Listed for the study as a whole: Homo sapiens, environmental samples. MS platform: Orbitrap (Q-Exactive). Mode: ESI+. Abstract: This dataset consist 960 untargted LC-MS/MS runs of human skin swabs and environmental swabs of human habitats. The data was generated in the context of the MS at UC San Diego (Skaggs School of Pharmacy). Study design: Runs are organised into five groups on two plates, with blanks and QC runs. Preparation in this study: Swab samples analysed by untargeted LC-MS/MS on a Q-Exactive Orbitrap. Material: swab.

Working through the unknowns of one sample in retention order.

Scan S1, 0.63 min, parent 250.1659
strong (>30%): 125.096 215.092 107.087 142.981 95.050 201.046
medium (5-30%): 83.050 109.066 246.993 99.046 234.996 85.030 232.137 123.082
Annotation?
Ion formula probably C11H24NO5+. Another ion of the same compound would help confirm this.

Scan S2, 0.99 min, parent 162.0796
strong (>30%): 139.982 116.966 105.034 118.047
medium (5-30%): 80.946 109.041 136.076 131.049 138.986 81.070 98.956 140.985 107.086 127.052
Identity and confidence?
Small ions: 81.070 C6H9+.

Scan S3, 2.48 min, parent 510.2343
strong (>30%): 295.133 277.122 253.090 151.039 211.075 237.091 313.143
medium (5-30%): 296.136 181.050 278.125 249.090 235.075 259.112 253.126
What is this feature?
C25H36NO10+; most likely C25H32O10 as [M+NH4]+. No structure assigned. (p = 0.99).
Peaks: 313.143 C19H21O4+; 277.122 C19H17O2+; 259.112 C19H15O+; 249.090 C17H13O2+; 237.091 C16H13O2+; 235.075 C16H11O2+; 211.075 C14H11O2+; 181.050 C9H9O4+; 151.039 C8H7O3+

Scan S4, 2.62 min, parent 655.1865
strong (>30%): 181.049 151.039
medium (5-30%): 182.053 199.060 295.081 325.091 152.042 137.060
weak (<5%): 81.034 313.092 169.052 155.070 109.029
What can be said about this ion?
Ion formula probably C29H35O17+. (p = 0.51).
Peaks: 325.091 C15H17O8+; 295.081 C14H15O7+; 199.060 C9H11O5+; 181.049 C9H9O4+; 151.039 C8H7O3+; 137.060 C8H9O2+; 81.034 C5H5O+

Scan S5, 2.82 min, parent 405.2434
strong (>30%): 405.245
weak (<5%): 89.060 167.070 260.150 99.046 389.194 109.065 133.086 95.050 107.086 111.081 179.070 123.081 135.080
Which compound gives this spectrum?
Small ions: 133.086 C6H13O3+, 111.081 C7H11O+, 109.065 C7H9O+, 107.086 C8H11+, 95.050 C6H7O+, 89.060 C4H9O2+.

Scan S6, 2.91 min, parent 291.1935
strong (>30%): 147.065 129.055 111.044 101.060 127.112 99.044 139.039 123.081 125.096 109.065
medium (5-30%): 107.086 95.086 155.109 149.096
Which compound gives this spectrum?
Small ions: 139.039 C7H7O3+, 129.055 C6H9O3+, 127.112 C8H15O+, 111.044 C6H7O2+, 109.065 C7H9O+, 107.086 C8H11+, 101.060 C5H9O2+, 99.044 C5H7O2+, 95.086 C7H11+.

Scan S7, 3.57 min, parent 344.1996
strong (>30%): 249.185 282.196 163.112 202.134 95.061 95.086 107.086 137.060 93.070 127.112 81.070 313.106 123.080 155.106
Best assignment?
Small ions: 163.112 C11H15O+, 155.106 C9H15O2+, 127.112 C8H15O+, 107.086 C8H11+, 95.086 C7H11+, 95.061 C5H7N2+, 93.070 C7H9+, 81.070 C6H9+.

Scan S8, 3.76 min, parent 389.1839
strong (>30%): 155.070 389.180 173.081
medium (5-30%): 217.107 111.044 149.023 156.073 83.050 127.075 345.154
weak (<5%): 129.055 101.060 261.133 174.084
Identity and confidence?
Small ions: 173.081 C8H13O4+, 155.070 C8H11O3+, 127.075 C7H11O2+, 111.044 C6H7O2+, 83.050 C5H7O+.

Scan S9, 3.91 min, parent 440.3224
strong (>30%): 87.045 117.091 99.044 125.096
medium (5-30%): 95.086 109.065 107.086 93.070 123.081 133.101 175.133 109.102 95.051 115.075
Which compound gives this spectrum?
C21H46NO8+; most likely C21H42O8 as [M+NH4]+. No structure assigned. This scan alone may not settle the call. (p = 0.73).
Peaks: 175.133 C9H19O3+; 133.101 C10H13+; 117.091 C6H13O2+; 115.075 C6H11O2+; 109.102 C8H13+; 109.065 C7H9O+; 107.086 C8H11+; 99.044 C5H7O2+; 95.086 C7H11+; 93.070 C7H9+; 87.045 C4H7O2+

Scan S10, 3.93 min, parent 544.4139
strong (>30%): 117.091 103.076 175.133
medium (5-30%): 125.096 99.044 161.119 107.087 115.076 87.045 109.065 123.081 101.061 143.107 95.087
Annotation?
Small ions: 143.107 C8H15O2+, 117.091 C6H13O2+, 115.076 C6H11O2+, 109.065 C7H9O+, 103.076 C5H11O2+, 99.044 C5H7O2+, 87.045 C4H7O2+.

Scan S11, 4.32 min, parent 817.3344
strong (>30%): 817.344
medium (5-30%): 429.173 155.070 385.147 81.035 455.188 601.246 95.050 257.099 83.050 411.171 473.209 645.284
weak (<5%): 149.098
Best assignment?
Small ions: 155.070 C8H11O3+, 95.050 C6H7O+.

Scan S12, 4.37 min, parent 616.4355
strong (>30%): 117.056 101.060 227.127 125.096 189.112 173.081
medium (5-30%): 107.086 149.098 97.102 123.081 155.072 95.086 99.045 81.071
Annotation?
Small ions: 173.081 C8H13O4+, 107.086 C8H11+, 101.060 C5H9O2+, 99.045 C5H7O2+, 97.102 C7H13+, 95.086 C7H11+.

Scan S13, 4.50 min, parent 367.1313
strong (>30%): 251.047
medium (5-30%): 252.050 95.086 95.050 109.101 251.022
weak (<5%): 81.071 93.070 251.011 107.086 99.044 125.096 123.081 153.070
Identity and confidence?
Small ions: 109.101 C8H13+, 95.086 C7H11+, 95.050 C6H7O+.

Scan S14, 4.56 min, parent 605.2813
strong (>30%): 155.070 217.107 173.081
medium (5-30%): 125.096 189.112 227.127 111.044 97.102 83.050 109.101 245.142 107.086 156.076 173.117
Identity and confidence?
Ion formula probably C28H45O14+. This scan alone may not settle the call. (p = 0.72).
Peaks: 227.127 C12H19O4+; 217.107 C10H17O5+; 189.112 C9H17O4+; 173.117 C9H17O3+; 173.081 C8H13O4+; 155.070 C8H11O3+; 111.044 C6H7O2+; 109.101 C8H13+; 107.086 C8H11+; 97.102 C7H13+; 83.050 C5H7O+

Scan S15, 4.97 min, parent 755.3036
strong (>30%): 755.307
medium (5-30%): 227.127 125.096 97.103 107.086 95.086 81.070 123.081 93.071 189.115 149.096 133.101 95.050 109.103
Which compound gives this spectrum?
Small ions: 133.101 C10H13+, 107.086 C8H11+, 95.086 C7H11+, 95.050 C6H7O+, 81.070 C6H9+.
